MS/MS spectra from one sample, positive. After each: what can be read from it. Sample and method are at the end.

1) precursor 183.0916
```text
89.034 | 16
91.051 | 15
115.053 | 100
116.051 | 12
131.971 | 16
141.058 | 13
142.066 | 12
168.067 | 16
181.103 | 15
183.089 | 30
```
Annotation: Likely Harman, Cc1nccc2c1[nH]c1ccccc12 (C12H10N2, [M+H]+). Likely class: Harmala alkaloids. This scan alone may not settle the call. Confidence 0.86. Retention 205 s.
Ranked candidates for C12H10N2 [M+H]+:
  Harman, Cc1nccc2c1[nH]c1ccccc12, p=86%
  none of these, p=14%
Fragment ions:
  183.089 C12H11N2+ (precursor)
  142.066 C10H8N+ (loss of C2H3N)
  115.053 C9H7+ (loss of C3H4N2)

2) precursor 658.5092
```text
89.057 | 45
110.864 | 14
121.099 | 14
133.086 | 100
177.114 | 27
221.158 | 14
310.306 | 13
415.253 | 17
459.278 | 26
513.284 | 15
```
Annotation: Tentative composition C33H72NO11+. Retention 467 s.

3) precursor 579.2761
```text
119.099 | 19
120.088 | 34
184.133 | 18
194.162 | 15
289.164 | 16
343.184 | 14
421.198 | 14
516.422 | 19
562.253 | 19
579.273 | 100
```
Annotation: Unassigned. Retention 475 s.

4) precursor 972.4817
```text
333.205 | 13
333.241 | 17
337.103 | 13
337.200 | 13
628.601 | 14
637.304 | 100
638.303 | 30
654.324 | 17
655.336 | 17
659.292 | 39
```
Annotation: Tentative composition C47H74NO20+. Confidence 0.58. Retention 521 s.
Fragment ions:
  655.336 C26H55O18+
  638.303 C28H48NO15+
  637.304 C29H49O15+
  337.200 C19H29O5+
  337.103 C20H17O5+
  333.241 C21H33O3+
  333.205 C20H29O4+

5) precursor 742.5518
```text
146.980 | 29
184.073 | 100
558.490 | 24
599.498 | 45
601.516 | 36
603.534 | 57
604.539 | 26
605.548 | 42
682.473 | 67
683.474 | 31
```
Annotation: No annotation. Retention 531 s.

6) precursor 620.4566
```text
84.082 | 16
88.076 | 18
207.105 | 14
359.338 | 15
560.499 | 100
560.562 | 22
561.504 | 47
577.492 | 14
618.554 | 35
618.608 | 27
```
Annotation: Low-mass fragments fit 88.076 C4H10NO+, 84.082 C5H10N+. Often a marker: 84.082 (lysine or pipecolate immonium); isomers are possible. Retention 755 s.

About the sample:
Species named by the depositors: Homo sapiens
MS platform: maXis
Preparation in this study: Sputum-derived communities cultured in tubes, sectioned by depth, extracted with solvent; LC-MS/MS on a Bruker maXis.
Sample: material: sputum culture section
Data set: 3D WinCF Tubes
